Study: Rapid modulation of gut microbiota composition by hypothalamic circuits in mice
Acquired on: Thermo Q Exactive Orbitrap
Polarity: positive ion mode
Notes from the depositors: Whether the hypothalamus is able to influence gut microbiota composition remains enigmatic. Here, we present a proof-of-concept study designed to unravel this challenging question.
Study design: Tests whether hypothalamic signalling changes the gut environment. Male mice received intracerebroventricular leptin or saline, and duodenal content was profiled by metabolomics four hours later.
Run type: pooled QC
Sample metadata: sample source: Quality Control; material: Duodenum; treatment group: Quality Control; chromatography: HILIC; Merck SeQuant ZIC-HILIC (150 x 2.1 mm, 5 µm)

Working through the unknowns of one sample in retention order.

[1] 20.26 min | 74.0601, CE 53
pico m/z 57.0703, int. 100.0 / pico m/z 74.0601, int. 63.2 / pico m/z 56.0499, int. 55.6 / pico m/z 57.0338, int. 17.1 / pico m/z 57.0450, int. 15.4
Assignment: Likely formula C3H7NO ([M+H]+, ion C3H8NO+). The spectrum may be mixed.

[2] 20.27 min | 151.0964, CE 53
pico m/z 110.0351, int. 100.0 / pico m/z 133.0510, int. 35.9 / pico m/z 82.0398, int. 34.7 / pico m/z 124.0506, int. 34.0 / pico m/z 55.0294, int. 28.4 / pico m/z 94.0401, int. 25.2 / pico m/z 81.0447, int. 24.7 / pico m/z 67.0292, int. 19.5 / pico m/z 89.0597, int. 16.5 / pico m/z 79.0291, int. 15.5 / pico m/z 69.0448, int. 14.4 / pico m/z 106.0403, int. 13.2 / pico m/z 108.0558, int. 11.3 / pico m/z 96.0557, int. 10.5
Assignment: Ion formula C6H15O4+; adduct and structure open. The spectrum may be mixed.

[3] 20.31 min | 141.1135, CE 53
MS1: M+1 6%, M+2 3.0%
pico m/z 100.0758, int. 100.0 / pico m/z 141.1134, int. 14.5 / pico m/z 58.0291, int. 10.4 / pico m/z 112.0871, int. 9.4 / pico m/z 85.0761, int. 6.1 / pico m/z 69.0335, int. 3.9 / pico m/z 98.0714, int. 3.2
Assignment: Ion formula C6H13N4+; adduct and structure open.

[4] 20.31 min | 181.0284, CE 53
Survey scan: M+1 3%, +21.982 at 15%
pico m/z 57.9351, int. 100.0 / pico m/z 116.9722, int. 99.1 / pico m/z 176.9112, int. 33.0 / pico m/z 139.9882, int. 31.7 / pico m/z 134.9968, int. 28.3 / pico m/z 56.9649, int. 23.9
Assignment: Reads as inorganic or metal-containing ion. (p = 0.80)

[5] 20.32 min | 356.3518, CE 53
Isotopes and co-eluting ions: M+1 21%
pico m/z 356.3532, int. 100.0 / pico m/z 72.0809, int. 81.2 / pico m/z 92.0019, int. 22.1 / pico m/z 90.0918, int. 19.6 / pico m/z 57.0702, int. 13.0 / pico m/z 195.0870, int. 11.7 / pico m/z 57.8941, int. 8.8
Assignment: Likely formula C22H45NO2 ([M+H]+, ion C22H46NO2+). Class: Fatty Acyls. (p = 0.78).
Structure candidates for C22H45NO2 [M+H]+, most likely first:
2-(dimethylamino)ethyl octadecanoate, CCCCCCCCCCCCCCCCCC(=O)OCCN(C)C 0.10
something else 0.90
Peaks:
356.3532 precursor
90.0918 C4H12NO+
72.0809 C4H10N+
57.0702 C4H9+

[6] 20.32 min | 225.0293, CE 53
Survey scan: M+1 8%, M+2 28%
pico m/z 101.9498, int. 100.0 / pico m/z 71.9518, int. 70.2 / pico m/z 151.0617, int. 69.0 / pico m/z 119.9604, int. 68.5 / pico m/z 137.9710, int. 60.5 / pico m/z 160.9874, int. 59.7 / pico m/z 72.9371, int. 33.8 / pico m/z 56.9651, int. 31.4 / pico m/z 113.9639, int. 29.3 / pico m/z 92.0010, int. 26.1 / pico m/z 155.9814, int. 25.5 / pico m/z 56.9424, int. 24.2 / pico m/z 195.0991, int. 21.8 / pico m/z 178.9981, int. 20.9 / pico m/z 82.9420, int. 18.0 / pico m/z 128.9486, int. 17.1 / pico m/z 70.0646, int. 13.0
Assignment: Reads as inorganic or metal-containing ion. (p = 0.80)

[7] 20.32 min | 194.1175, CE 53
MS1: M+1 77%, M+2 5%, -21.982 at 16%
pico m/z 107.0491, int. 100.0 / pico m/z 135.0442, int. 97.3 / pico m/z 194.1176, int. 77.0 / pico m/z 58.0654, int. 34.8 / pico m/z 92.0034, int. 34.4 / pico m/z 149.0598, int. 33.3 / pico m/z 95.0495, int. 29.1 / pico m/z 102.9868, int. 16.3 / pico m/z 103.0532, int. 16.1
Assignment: Neutral losses: C2H7N to 149.0598, C3H9N to 135.0442. By mass alone: 107.0491 C7H7O+, 95.0495 C6H7O+, 58.0654 C3H8N+. No formula scored well. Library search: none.

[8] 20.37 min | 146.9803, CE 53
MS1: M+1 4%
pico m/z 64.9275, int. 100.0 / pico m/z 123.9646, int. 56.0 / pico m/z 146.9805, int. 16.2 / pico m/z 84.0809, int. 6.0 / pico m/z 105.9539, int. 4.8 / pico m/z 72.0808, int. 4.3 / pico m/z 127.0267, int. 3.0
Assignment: Reads as inorganic or metal-containing ion. (p = 0.80)
